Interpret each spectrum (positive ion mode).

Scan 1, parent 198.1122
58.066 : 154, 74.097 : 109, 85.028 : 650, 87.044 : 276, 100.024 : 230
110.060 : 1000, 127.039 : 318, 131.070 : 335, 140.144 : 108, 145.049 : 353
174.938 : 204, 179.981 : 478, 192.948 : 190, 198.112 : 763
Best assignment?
Low-mass fragments fit 110.060 C6H8NO+, 87.044 C4H7O2+, 85.028 C4H5O2+, 74.097 C4H12N+, 58.066 C3H8N+. It comes off at 22 s.

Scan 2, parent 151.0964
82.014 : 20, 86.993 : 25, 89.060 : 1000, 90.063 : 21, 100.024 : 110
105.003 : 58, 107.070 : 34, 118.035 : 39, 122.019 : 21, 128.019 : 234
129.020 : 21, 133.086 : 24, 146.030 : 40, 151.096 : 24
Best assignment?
[M+H]+ of C6H14O4; a weak lead is Triethylene glycol, OCCOCCOCCO or something close to it. Likely class: Organooxygen compounds. (p = 0.52). It comes off at 22 s.
Structure candidates for C6H14O4 [M+H]+, most likely first: Triethylene glycol, OCCOCCOCCO: 47% | other: 53%
Fragment ions: 89.060 = C4H9O2+ loss of C2H6O2 | 151.096 = C6H15O4+ (precursor)

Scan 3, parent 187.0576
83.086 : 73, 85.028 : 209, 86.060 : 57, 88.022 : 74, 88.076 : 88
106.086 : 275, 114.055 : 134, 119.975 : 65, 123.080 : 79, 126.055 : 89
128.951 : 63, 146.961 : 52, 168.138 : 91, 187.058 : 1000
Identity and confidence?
Ion formula C6H12NaO5+; adduct and structure open. Another ion of the same compound would help confirm this. It comes off at 23 s.

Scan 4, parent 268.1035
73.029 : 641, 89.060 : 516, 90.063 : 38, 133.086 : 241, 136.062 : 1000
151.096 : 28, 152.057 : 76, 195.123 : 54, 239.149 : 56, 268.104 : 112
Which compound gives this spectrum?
Tentatively Adenosine, Nc1ncnc2c1ncn2C1OC(CO)C(O)C1O (C10H13N5O4, [M+H]+). Likely class: Purine nucleosides. (p = 0.57). It comes off at 23 s.
Structure candidates for C10H13N5O4 [M+H]+, most likely first: Adenosine, Nc1ncnc2c1ncn2C1OC(CO)C(O)C1O: 57% | other: 43%
Fragment ions: 73.029 = C3H5O2+ loss of C7H9N5O2 | 89.060 = C4H9O2+ loss of C6H5N5O2 | 136.062 = C5H6N5+ loss of C5H8O4 | 152.057 = C5H6N5O+ loss of C5H8O3 | 268.104 = C10H14N5O4+ (precursor)

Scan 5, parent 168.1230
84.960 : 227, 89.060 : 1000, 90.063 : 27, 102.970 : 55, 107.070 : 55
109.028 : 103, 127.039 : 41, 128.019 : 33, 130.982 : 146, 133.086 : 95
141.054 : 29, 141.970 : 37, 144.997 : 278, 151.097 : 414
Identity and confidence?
Tentatively Triethylene glycol, OCCOCCOCCO (C6H14O4, [M+NH4]+). (p = 0.67). It comes off at 23 s.
Structure candidates for C6H14O4 [M+NH4]+, most likely first: Triethylene glycol, OCCOCCOCCO: 67% | other: 33%
Fragment ions: 89.060 = C4H9O2+ loss of C2H9NO2 | 107.070 = C4H11O3+ loss of C2H7NO | 151.097 = C6H15O4+ loss of NH3

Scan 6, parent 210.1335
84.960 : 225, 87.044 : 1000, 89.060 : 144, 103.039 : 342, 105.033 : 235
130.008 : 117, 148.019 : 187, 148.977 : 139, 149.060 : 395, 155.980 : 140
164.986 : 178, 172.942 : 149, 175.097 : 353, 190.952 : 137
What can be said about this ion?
Best ion formula, uncertain: C8H20NO5+. (p = 0.54). It comes off at 24 s.
Fragment ions: 87.044 = C4H7O2+ loss of C4H13NO3 | 89.060 = C4H9O2+ loss of C4H11NO3 | 103.039 = C4H7O3+ loss of C4H13NO2 | 105.033 = C7H5O+ loss of CH15NO4 | 175.097 = C8H15O4+ loss of H2O + NH3

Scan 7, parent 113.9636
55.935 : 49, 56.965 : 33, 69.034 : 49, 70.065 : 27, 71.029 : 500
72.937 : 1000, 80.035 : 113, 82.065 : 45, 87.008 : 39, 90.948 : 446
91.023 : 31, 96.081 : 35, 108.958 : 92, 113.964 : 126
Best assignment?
Probably not a sample metabolite as such: iron adduct ion, FeC2H4NO+. (p = 0.97). It comes off at 24 s.

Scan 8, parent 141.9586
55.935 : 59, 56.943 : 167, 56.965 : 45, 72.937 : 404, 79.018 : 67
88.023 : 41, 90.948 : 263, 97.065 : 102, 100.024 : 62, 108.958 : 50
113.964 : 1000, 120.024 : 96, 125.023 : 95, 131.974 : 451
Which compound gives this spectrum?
Likely inorganic or metal-containing ion. (p = 0.80). It comes off at 25 s.

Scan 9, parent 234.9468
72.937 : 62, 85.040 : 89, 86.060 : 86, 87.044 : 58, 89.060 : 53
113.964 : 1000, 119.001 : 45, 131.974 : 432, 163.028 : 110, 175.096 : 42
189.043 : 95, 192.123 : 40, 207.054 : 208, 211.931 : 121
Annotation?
Likely inorganic or metal-containing ion. (p = 0.80). It comes off at 25 s.

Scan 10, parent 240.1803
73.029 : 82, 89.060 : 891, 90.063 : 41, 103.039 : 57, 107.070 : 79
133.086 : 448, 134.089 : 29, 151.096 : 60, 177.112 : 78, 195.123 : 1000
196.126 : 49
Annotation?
Tentatively 3,6,9,12-Tetraoxatetradecan-1-ol, CCOCCOCCOCCOCCO (C10H22O5, [M+NH4]+). Likely class: Organooxygen compounds. (p = 0.54). It comes off at 26 s.
Structure candidates for C10H22O5 [M+NH4]+, most likely first: 3,6,9,12-Tetraoxatetradecan-1-ol, CCOCCOCCOCCOCCO: 54% | other: 46%
Fragment ions: 73.029 = C3H5O2+ loss of C7H21NO3 | 89.060 = C4H9O2+ loss of C6H17NO3 | 103.039 = C4H7O3+ loss of C6H19NO2 | 107.070 = C4H11O3+ loss of C6H15NO2 | 151.096 = C6H15O4+ loss of C4H11NO | 177.112 = C8H17O4+ loss of C2H9NO | 195.123 = C8H19O5+ loss of C2H7N

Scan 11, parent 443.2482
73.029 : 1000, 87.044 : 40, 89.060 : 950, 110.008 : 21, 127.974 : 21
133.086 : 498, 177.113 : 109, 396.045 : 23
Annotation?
C19H39O11+; most likely C19H38O11 as [M+H]+. No structure assigned. (p = 0.76). It comes off at 28 s.
Structure candidates for C19H38O11 [M+H]+, most likely first: O=COCCOCCOCCOCCOCCOCCOCCOCCOCCO (in silico): 17% | O=C(O)CCOCCOCCOCCOCCOCCOCCOCCOCCO: 5% | other: 78%
Fragment ions: 73.029 = C3H5O2+ | 87.044 = C4H7O2+ | 89.060 = C4H9O2+ | 177.113 = C8H17O4+

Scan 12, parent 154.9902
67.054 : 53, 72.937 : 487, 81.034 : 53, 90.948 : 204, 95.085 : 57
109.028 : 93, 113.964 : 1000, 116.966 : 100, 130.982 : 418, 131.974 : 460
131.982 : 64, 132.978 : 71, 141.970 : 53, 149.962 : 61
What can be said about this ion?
Likely inorganic or metal-containing ion. (p = 0.80). It comes off at 29 s.

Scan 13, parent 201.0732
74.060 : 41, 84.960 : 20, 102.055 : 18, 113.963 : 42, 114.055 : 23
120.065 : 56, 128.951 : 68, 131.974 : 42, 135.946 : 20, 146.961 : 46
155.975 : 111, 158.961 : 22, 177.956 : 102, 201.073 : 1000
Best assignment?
Likely inorganic or metal-containing ion. (p = 0.80). It comes off at 29 s.

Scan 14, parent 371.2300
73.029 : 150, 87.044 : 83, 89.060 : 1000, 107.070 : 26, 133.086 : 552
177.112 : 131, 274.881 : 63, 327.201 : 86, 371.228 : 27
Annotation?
Low-mass fragments fit 89.060 C4H9O2+, 87.044 C4H7O2+, 73.029 C3H5O2+. Commonly read as 89.060 (polyethylene glycol unit), though other structures fit. It comes off at 29 s.

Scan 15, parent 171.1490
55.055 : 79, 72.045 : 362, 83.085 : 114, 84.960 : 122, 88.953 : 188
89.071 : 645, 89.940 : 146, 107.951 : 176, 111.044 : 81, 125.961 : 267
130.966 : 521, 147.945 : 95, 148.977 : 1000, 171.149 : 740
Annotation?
Best ion formula, uncertain: C9H19N2O+. Much of the strong signal is not assigned to this ion. It comes off at 30 s.

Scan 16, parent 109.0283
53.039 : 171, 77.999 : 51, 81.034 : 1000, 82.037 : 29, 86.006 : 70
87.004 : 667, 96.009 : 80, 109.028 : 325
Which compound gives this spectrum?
Ion formula C6H5O2+; adduct and structure open. (p = 0.96). It comes off at 31 s.
Structure candidates, most likely first: 5-Hydroxymethyl-2-furancarboxaldehyde, O=Cc1ccc(CO)o1 as [M+H-H2O]+: 30% | 1,4-benzoquinone, O=C1C=CC(=O)C=C1 as [M+H]+: 10% | 1,2-Benzoquinone, O=C1C=CC=CC1=O as [M+H]+: 6% | other: 54%
Fragment ions: 53.039 = C4H5+ loss of C2O2 | 81.034 = C5H5O+ loss of CO | 109.028 = C6H5O2+ (precursor)

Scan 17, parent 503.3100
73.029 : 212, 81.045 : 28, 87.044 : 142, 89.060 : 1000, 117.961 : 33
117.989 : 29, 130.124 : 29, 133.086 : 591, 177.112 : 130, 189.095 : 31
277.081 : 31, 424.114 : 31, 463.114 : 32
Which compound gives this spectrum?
Low-mass fragments fit 89.060 C4H9O2+, 87.044 C4H7O2+, 73.029 C3H5O2+. Commonly read as 89.060 (polyethylene glycol unit), though other structures fit. It comes off at 31 s.

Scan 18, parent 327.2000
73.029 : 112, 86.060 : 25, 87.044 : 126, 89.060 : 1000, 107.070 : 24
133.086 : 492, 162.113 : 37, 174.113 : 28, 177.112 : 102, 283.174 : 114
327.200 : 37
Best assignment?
[M+H]+ of C14H30O8, probably heptaethylene glycol, OCCOCCOCCOCCOCCOCCOCCO. Likely class: Organooxygen compounds. (p = 0.74). It comes off at 31 s.
Structure candidates for C14H30O8 [M+H]+, most likely first: heptaethylene glycol, OCCOCCOCCOCCOCCOCCOCCO: 74% | other: 26%
Fragment ions: 73.029 = C3H5O2+ | 87.044 = C4H7O2+ | 89.060 = C4H9O2+ (piece *CCOCCO) | 177.112 = C8H17O4+ (piece *CCOCCOCCOCCO) | 283.174 = C12H27O7+ loss of C2H4O | 327.200 = C14H31O8+ (precursor)

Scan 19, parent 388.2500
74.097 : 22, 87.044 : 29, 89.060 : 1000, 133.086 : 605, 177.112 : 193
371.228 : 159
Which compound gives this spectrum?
Low-mass fragments fit 89.060 C4H9O2+. Commonly read as 89.060 (polyethylene glycol unit), though other structures fit. Tentative formulas, best first: C20H38NO4S+ (79% of fragment height). Top candidate: [M+H]+ of C20H37NO4S. It comes off at 32 s.

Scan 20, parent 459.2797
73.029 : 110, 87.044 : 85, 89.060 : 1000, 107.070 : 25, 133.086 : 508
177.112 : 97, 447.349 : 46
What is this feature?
Tentatively decaethylene glycol, OCCOCCOCCOCCOCCOCCOCCOCCOCCOCCO (C20H42O11, [M+H]+). Likely class: Organooxygen compounds. (p = 0.67). It comes off at 32 s.
Structure candidates for C20H42O11 [M+H]+, most likely first: decaethylene glycol, OCCOCCOCCOCCOCCOCCOCCOCCOCCOCCO: 67% | other: 33%
Fragment ions: 73.029 = C3H5O2+ | 87.044 = C4H7O2+ | 89.060 = C4H9O2+ | 177.112 = C8H17O4+

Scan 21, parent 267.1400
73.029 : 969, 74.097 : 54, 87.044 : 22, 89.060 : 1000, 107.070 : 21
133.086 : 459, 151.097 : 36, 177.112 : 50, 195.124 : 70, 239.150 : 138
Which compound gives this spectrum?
Low-mass fragments fit 89.060 C4H9O2+, 73.029 C3H5O2+. Commonly read as 89.060 (polyethylene glycol unit), though other structures fit. It comes off at 32 s.

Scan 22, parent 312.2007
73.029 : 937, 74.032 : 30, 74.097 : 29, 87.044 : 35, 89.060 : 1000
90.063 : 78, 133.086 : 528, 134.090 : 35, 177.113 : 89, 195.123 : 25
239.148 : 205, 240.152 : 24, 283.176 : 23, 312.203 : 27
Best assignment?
C13H30NO7+; most likely C13H26O7 as [M+NH4]+. No structure assigned. A better scan would help confirm this. (p = 0.84). It comes off at 36 s.
Structure candidates for C13H26O7 [M+NH4]+, most likely first: O=CCCOCCOCCOCCOCCOCCO (in silico): 14% | OCCOCCOCCOCCOCCOCC1CO1: 5% | other: 81%
Fragment ions: 73.029 = C3H5O2+ | 89.060 = C4H9O2+ | 177.113 = C8H17O4+ loss of C5H13NO3 | 239.148 = C10H23O6+ loss of C3H7NO | 312.203 = C13H30NO7+ (precursor)

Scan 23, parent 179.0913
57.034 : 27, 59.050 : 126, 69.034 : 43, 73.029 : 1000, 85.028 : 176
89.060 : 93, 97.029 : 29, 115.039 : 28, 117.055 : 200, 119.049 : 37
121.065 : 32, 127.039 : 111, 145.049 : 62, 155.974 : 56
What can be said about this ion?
C7H15O5+; most likely C7H14O5 as [M+H]+. No structure assigned. A better scan would help confirm this. (p = 0.88). It comes off at 36 s.
Structure candidates for C7H14O5 [M+H]+, most likely first: 2-(2-hydroxyethoxy)ethyl 2-methoxyacetate, COCC(=O)OCCOCCO: 5% | methyl 2-[2-(2-hydroxyethoxy)ethoxy]acetate, COC(=O)COCCOCCO: 5% | other: 90%
Fragment ions: 59.050 = C3H7O+ loss of C4H8O4 | 69.034 = C4H5O+ loss of C3H10O4 | 73.029 = C3H5O2+ loss of C4H10O3 | 85.028 = C4H5O2+ loss of C3H10O3 | 89.060 = C4H9O2+ loss of C3H6O3 | 117.055 = C5H9O3+ loss of C2H6O2 | 127.039 = C6H7O3+ loss of CH8O2 | 145.049 = C6H9O4+ loss of CH6O

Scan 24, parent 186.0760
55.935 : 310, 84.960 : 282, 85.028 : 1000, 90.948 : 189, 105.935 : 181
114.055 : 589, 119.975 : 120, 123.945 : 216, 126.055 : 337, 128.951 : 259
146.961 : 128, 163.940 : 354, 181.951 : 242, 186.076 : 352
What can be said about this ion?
Ion formula C8H12NO4+; adduct and structure open. Much of the strong signal is not assigned to this ion. It comes off at 37 s.

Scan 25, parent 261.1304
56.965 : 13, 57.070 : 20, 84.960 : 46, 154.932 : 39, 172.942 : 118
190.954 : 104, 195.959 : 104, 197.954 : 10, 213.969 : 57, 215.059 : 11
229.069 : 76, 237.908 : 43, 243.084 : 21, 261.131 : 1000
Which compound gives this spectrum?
Ion formula C10H22NaO6+; adduct and structure open. Another ion of the same compound would help confirm this. It comes off at 37 s.

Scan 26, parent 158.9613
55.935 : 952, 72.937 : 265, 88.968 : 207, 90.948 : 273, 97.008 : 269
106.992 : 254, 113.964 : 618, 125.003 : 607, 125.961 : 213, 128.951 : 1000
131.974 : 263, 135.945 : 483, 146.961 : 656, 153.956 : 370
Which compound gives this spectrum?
Likely inorganic or metal-containing ion. (p = 0.80). It comes off at 38 s.

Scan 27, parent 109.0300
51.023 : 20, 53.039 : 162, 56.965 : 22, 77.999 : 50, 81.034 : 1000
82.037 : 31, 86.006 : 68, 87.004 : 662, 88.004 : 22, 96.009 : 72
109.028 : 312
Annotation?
C6H5O2+; most likely C6H4O2 as [M+H]+. No structure assigned. (p = 0.80). It comes off at 42 s.
Structure candidates for C6H4O2 [M+H]+, most likely first: 1,4-benzoquinone, O=C1C=CC(=O)C=C1: 30% | 1,2-Benzoquinone, O=C1C=CC=CC1=O: 7% | 7-oxabicyclo[2.2.1]hepta-3,5-dien-2-one, O=C1C=C2C=CC1O2: 4% | other: 59%
Fragment ions: 53.039 = C4H5+ loss of C2O2 | 81.034 = C5H5O+ loss of CO | 109.028 = C6H5O2+ (precursor)

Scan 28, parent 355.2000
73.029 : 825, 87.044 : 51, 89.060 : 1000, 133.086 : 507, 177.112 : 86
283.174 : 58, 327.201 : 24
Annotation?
Low-mass fragments fit 89.060 C4H9O2+, 87.044 C4H7O2+, 73.029 C3H5O2+. Commonly read as 89.060 (polyethylene glycol unit), though other structures fit. It comes off at 43 s.

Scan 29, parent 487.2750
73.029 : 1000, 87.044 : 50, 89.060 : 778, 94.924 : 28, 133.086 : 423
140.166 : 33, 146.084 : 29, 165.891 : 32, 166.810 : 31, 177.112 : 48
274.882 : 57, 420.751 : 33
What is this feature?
Best ion formula, uncertain: C21H43O12+. (p = 0.54). It comes off at 46 s.
Structure candidates for C21H42O12 [M+H]+, most likely first: O=COCCOCCOCCOCCOCCOCCOCCOCCOCCOCCO (in silico): 14% | other: 86%
Fragment ions: 73.029 = C3H5O2+ | 87.044 = C4H7O2+ | 89.060 = C4H9O2+ | 177.112 = C8H17O4+

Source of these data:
Source given for the study: environmental samples
Acquired on: Q Exactive
Preparation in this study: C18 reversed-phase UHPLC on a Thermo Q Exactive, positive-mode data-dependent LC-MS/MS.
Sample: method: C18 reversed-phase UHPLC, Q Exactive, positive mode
Data set: EMP 500 Metabolomics
Tags: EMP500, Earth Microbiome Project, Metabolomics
